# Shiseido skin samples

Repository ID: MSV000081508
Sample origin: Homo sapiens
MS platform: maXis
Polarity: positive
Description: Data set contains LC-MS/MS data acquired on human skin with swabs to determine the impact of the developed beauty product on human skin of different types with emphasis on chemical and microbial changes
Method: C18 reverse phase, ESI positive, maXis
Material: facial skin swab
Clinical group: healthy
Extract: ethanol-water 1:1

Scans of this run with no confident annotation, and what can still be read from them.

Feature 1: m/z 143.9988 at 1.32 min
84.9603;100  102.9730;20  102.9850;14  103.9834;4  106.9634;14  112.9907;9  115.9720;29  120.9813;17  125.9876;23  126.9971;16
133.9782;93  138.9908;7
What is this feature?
Reads as inorganic or metal-containing ion. Estimated probability 0.80.

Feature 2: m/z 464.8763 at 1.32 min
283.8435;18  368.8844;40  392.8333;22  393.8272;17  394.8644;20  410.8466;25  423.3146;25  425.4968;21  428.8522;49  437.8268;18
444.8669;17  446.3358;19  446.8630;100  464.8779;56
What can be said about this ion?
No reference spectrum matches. No formula scored well. Losses from the precursor: H2O to 446.8630, HF to 444.8669, 2 H2O to 428.8522, 3 H2O to 410.8466.

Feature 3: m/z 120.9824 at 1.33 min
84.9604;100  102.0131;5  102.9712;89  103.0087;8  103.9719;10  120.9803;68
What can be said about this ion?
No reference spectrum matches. No formula scored well. Losses from the precursor: H2O to 102.9712, 2 H2O to 84.9604.

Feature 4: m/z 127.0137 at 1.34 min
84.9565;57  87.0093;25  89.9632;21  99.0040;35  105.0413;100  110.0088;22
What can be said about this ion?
Reads as inorganic or metal-containing ion. This scan alone may not settle the call. Estimated probability 0.68.

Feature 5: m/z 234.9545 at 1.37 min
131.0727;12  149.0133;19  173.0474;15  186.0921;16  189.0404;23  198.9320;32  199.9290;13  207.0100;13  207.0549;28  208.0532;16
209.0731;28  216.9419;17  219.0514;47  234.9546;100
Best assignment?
Reads as inorganic or metal-containing ion. This scan alone may not settle the call. Estimated probability 0.69.

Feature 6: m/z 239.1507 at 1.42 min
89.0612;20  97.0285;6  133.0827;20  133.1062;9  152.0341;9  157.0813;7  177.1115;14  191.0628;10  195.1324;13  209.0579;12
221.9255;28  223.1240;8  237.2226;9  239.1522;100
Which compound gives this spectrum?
Composition C10H23O6+; not identified further. This scan alone may not settle the call.

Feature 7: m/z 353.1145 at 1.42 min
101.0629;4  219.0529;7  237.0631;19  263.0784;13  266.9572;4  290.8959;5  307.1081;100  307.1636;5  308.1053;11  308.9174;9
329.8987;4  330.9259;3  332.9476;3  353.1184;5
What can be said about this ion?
Tentative composition C19H17N2O5+. This scan alone may not settle the call. Estimated probability 0.74.
Fragment ions: 307.1081 C18H15N2O3+ loss of CH2O2

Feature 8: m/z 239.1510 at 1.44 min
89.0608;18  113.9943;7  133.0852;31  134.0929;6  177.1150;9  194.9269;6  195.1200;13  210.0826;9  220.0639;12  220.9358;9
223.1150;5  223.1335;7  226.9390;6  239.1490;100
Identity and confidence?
Composition C10H23O6+; not identified further. This scan alone may not settle the call.

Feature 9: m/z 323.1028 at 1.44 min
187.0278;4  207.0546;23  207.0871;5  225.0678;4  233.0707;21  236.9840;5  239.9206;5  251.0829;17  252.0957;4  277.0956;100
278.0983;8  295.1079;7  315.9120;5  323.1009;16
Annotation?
Tentative composition C18H15N2O4+. This scan alone may not settle the call. Estimated probability 0.73.
Chance of each structure for C18H14N2O4 [M+H]+: 12% CC(C(=O)O)N1C(=O)c2ccccc2N2C(=O)c3ccccc3C21 (in silico); 88% something else
Fragment ions: 207.0546 C13H7N2O+; 225.0678 C13H9N2O2+ loss of C5H6O2; 233.0707 C15H9N2O+ loss of C3H6O3; 251.0829 C15H11N2O2+ loss of C3H4O2; 277.0956 C17H13N2O2+ loss of CH2O2; 295.1079 C17H15N2O3+ loss of CO; 323.1009 C18H15N2O4+ (precursor)

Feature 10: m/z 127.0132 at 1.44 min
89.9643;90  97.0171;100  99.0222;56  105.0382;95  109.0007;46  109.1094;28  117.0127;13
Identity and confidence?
Reads as inorganic or metal-containing ion. This scan alone may not settle the call. Estimated probability 0.56.

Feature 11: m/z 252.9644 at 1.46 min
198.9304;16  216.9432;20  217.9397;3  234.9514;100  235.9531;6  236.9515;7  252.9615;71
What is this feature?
Reads as inorganic or metal-containing ion. Estimated probability 0.80.

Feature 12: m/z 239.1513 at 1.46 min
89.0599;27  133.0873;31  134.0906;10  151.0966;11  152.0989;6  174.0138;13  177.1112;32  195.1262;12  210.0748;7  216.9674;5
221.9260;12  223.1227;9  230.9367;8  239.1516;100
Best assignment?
[M+H]+ of C10H22O6, probably pentaethylene glycol, OCCOCCOCCOCCOCCO. This scan alone may not settle the call. Estimated probability 0.71.
Chance of each structure for C10H22O6 [M+H]+: 71% pentaethylene glycol, OCCOCCOCCOCCOCCO; 29% something else
Fragment ions: 89.0599 C4H9O2+ (piece *CCOCCO); 133.0873 C6H13O3+ (piece *CCOCCOCCO); 151.0966 C6H15O4+ (piece *OCCOCCOCCO); 177.1112 C8H17O4+ (piece *CCOCCOCCOCCO); 239.1516 C10H23O6+ (precursor)

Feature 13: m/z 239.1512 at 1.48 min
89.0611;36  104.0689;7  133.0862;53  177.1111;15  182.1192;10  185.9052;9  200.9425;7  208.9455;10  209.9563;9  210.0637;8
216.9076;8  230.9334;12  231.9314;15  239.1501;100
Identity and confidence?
Composition C10H23O6+; not identified further. This scan alone may not settle the call.

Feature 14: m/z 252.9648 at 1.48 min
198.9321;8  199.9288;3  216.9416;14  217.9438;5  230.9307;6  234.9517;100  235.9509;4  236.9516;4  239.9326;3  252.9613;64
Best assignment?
Reads as inorganic or metal-containing ion. Estimated probability 0.80.

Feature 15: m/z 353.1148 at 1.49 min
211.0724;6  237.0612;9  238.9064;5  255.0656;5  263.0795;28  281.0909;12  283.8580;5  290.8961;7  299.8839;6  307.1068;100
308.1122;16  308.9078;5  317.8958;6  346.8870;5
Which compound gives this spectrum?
Tentative composition C19H17N2O5+. This scan alone may not settle the call. Estimated probability 0.69.
Fragment ions: 211.0724 C9H11N2O4+; 255.0656 C15H11O4+ loss of C4H6N2O; 281.0909 C16H13N2O3+ loss of C3H4O2; 307.1068 C18H15N2O3+ loss of CH2O2

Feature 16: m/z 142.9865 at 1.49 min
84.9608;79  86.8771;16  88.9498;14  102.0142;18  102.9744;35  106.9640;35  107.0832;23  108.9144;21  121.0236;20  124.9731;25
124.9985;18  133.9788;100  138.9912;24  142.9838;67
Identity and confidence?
Reads as inorganic or metal-containing ion. This scan alone may not settle the call. Estimated probability 0.69.

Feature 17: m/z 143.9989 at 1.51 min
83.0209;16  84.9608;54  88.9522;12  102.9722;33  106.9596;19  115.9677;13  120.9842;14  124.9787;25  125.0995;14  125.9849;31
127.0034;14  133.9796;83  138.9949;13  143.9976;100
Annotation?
Reads as inorganic or metal-containing ion. Estimated probability 0.80.

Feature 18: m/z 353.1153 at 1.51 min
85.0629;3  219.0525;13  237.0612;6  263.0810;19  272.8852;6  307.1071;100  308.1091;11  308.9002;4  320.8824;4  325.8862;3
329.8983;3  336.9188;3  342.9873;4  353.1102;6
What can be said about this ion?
Tentative composition C19H17N2O5+. This scan alone may not settle the call. Estimated probability 0.60.
Fragment ions: 263.0810 C16H11N2O2+ loss of C3H6O3; 307.1071 C18H15N2O3+ loss of CH2O2; 353.1102 C19H17N2O5+ (precursor)

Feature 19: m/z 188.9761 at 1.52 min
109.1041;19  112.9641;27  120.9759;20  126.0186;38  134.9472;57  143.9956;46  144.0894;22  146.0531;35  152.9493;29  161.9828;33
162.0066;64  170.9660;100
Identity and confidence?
Reads as inorganic or metal-containing ion. Estimated probability 0.80.

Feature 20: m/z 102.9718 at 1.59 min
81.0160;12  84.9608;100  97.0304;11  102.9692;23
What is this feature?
Reads as inorganic or metal-containing ion. This scan alone may not settle the call. Estimated probability 0.78.

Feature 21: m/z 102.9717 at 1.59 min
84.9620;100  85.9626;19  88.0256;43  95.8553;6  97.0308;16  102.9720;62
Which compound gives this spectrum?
Reads as inorganic or metal-containing ion. This scan alone may not settle the call. Estimated probability 0.78.

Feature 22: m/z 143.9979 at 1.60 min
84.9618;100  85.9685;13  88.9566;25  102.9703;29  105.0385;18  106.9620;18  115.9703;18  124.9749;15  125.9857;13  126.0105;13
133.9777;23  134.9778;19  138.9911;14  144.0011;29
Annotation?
Reads as inorganic or metal-containing ion. Estimated probability 0.80.

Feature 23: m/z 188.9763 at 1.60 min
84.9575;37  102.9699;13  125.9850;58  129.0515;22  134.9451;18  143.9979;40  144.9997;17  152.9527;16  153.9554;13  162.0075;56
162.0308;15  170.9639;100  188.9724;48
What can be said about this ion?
Reads as inorganic or metal-containing ion. This scan alone may not settle the call. Estimated probability 0.67.

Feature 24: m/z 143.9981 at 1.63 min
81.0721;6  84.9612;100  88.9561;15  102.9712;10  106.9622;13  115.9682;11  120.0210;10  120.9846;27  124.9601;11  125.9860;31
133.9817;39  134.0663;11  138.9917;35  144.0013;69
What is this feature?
Reads as inorganic or metal-containing ion. Estimated probability 0.80.

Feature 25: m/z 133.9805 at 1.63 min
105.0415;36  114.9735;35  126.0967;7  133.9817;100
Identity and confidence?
Reads as inorganic or metal-containing ion. This scan alone may not settle the call. Estimated probability 0.65.

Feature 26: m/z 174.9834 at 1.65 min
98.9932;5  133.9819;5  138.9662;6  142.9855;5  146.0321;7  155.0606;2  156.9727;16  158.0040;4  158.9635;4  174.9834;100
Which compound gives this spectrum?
Reads as inorganic or metal-containing ion. This scan alone may not settle the call. Estimated probability 0.76.

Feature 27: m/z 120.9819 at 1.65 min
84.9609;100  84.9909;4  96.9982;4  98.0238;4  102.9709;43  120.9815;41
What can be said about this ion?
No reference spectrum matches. No formula scored well. Losses from the precursor: H2O to 102.9709, 2 H2O to 84.9609.

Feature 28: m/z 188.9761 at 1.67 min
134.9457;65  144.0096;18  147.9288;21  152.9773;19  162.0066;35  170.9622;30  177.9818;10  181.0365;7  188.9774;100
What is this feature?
Reads as inorganic or metal-containing ion. This scan alone may not settle the call. Estimated probability 0.73.

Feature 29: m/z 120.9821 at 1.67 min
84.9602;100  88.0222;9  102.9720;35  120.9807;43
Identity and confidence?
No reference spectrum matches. No formula scored well. Losses from the precursor: H2O to 102.9720, 2 H2O to 84.9602.
